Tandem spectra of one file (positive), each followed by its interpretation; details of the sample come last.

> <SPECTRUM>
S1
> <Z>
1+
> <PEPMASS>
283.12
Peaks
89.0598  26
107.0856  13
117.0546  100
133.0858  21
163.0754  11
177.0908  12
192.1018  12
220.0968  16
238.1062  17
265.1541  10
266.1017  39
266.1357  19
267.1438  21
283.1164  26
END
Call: By mass alone: 117.0546 C5H9O3+, 107.0856 C8H11+, 89.0598 C4H9O2+. Retention 3.2 min.

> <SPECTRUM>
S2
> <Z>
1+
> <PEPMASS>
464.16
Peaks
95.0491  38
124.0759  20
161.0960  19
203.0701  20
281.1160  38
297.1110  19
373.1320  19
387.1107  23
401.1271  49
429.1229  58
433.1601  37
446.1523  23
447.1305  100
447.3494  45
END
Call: Not annotated. Retention 3.2 min.

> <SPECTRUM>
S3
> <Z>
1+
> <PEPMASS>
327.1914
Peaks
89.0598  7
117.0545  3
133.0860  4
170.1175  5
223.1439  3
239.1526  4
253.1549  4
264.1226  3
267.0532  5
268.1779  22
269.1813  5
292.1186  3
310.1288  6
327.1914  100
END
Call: By mass alone: 117.0545 C5H9O3+, 89.0598 C4H9O2+. Retention 3.2 min.

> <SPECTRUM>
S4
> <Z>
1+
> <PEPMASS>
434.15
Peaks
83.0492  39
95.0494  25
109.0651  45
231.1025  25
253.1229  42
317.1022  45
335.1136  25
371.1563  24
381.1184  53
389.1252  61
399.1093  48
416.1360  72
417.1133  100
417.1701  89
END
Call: Not annotated. Retention 3.2 min.

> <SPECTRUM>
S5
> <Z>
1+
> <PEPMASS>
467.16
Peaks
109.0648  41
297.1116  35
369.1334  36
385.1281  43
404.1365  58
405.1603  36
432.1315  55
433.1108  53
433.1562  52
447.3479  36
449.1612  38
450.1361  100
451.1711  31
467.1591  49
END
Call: Unknown. Retention 3.2 min.

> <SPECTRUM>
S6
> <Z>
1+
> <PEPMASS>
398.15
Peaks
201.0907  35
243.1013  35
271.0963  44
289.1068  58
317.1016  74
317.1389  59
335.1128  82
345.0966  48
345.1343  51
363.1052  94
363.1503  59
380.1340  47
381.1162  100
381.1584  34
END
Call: Not annotated. Retention 3.2 min.

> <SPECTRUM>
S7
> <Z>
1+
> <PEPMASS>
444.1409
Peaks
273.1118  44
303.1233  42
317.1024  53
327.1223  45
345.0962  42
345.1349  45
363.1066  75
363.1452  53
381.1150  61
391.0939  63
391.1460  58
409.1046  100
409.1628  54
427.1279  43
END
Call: Likely metal adduct ion. Confidence 0.67. Retention 3.2 min.

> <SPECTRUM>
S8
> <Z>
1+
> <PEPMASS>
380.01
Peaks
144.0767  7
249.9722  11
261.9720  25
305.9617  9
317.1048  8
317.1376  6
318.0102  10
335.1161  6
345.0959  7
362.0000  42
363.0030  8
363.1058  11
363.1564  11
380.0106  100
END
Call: Unassigned. Retention 3.3 min.

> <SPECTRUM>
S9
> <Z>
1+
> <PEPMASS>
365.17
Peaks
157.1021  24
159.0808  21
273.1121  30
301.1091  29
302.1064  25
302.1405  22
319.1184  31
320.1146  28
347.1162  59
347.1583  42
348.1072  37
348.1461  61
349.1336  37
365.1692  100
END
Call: By mass alone: 157.1021 C12H13+. Retention 3.4 min.

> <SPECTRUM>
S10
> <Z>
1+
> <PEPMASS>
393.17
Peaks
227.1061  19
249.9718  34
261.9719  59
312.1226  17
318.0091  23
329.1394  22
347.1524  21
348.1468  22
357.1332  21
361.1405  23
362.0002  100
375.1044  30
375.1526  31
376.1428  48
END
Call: No annotation. Retention 3.5 min.

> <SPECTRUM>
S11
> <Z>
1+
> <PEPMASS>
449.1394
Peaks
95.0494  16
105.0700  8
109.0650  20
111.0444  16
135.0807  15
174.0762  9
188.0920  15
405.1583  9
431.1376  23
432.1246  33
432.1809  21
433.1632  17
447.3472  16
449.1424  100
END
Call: By mass alone: 105.0700 C8H9+. Retention 3.6 min.

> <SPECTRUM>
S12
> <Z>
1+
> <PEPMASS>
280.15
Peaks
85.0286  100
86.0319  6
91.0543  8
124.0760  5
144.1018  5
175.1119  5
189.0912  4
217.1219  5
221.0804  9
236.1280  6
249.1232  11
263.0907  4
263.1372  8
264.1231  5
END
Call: By mass alone: 85.0286 C4H5O2+. Retention 3.8 min.

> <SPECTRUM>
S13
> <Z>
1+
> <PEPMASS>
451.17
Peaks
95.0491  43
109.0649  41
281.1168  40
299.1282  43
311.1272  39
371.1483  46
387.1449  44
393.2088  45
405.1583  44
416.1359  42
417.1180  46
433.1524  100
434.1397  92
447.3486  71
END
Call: Unknown. Retention 3.9 min.

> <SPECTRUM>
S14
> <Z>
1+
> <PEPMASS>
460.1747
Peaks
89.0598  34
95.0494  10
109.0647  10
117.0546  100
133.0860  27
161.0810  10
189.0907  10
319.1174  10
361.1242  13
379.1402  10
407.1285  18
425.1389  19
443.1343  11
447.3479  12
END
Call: By mass alone: 117.0546 C5H9O3+, 89.0598 C4H9O2+. Retention 4.4 min.

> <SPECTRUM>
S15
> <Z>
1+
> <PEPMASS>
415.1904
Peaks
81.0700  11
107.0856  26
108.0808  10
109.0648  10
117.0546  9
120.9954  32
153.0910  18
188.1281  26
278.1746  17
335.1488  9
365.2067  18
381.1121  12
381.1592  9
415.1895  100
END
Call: By mass alone: 117.0546 C5H9O3+, 108.0808 C7H10N+, 107.0856 C8H11+, 81.0700 C6H9+. Retention 4.4 min.

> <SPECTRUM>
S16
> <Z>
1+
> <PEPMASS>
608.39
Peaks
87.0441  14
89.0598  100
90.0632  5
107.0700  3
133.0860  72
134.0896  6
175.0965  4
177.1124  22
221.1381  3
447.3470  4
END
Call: By mass alone: 89.0598 C4H9O2+, 87.0441 C4H7O2+. Retention 4.5 min.

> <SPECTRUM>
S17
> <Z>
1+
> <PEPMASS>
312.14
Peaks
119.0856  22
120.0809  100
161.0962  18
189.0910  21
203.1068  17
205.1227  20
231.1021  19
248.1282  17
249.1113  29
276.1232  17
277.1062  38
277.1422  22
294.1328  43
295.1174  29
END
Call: By mass alone: 120.0809 C8H10N+, 119.0856 C9H11+. Retention 4.6 min.

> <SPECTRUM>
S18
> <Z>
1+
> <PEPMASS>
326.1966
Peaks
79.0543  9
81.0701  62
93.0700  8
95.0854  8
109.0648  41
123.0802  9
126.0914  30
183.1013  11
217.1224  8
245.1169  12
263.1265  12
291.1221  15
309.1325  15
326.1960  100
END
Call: By mass alone: 95.0854 C7H11+, 93.0700 C7H9+, 81.0701 C6H9+, 79.0543 C6H7+. Retention 4.8 min.

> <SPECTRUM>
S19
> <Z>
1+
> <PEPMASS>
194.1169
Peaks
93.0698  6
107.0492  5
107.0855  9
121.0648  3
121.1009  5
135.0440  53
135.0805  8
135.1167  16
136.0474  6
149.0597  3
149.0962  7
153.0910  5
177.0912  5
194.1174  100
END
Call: By mass alone: 135.1167 C10H15+, 121.1009 C9H13+, 107.0855 C8H11+, 93.0698 C7H9+. Retention 4.8 min.

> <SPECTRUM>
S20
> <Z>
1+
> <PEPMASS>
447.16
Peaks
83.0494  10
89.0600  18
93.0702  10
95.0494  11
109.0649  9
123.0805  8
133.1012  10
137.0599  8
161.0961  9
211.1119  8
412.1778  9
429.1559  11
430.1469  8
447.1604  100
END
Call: By mass alone: 133.1012 C10H13+, 93.0702 C7H9+, 89.0600 C4H9O2+. Retention 5.0 min.

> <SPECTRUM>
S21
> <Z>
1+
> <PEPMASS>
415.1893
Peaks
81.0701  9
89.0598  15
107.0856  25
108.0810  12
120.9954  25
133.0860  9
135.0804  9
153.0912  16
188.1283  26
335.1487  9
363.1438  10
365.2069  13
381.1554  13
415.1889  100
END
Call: By mass alone: 108.0810 C7H10N+, 107.0856 C8H11+, 89.0598 C4H9O2+, 81.0701 C6H9+. Retention 5.2 min.

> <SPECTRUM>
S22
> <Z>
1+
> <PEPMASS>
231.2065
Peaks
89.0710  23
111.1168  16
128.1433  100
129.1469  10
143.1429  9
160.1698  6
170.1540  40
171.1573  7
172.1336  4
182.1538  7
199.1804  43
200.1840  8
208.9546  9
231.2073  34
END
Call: By mass alone: 160.1698 C9H22NO+, 128.1433 C8H18N+, 111.1168 C8H15+, 89.0710 C3H9N2O+. Retention 5.2 min.

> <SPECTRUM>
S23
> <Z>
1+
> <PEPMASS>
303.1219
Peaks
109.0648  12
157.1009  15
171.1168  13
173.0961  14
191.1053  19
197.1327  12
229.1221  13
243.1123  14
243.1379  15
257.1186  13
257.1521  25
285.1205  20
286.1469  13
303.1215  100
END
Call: By mass alone: 171.1168 C13H15+, 157.1009 C12H13+. Retention 5.3 min.

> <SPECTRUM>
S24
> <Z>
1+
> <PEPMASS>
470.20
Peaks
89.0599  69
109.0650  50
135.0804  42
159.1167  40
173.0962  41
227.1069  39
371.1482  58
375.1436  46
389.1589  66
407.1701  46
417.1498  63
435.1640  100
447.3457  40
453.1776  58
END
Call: By mass alone: 159.1167 C12H15+, 89.0599 C4H9O2+. Retention 5.3 min.

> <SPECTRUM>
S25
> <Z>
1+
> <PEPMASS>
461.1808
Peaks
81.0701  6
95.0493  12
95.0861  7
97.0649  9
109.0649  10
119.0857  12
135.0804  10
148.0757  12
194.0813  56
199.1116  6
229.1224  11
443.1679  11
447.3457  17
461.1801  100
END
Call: By mass alone: 119.0857 C9H11+, 95.0861 C7H11+, 81.0701 C6H9+. Retention 5.4 min.

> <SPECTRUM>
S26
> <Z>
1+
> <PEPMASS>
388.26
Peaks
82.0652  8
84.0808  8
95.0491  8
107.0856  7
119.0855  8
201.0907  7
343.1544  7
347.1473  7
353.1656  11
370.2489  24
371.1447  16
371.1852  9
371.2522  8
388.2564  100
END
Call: By mass alone: 119.0855 C9H11+, 107.0856 C8H11+, 84.0808 C5H10N+, 82.0652 C5H8N+. Retention 5.8 min.

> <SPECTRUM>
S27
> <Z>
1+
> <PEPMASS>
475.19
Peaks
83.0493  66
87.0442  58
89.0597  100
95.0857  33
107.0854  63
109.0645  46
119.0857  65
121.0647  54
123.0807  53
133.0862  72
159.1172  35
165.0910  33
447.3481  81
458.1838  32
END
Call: By mass alone: 159.1172 C12H15+, 119.0857 C9H11+, 107.0854 C8H11+, 95.0857 C7H11+, 89.0597 C4H9O2+, 87.0442 C4H7O2+. Retention 5.9 min.

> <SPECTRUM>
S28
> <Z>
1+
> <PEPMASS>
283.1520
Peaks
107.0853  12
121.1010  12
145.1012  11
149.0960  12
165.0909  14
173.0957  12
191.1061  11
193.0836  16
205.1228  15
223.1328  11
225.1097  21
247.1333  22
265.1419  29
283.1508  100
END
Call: By mass alone: 145.1012 C11H13+, 121.1010 C9H13+, 107.0853 C8H11+. Retention 5.9 min.

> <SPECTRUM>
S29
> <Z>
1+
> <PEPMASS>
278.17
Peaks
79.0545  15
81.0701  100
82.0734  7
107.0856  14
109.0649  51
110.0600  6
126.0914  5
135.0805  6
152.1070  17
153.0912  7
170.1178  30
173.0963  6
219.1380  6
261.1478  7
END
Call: By mass alone: 107.0856 C8H11+, 81.0701 C6H9+, 79.0545 C6H7+. Retention 5.9 min.

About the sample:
Source given for the study: environmental samples
MS platform: Q Exactive
Preparation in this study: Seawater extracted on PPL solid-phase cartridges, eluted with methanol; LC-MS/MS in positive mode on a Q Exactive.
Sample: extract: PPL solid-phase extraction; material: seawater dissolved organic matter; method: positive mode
Study: Marine DOM Hawaii K-Bay Survey
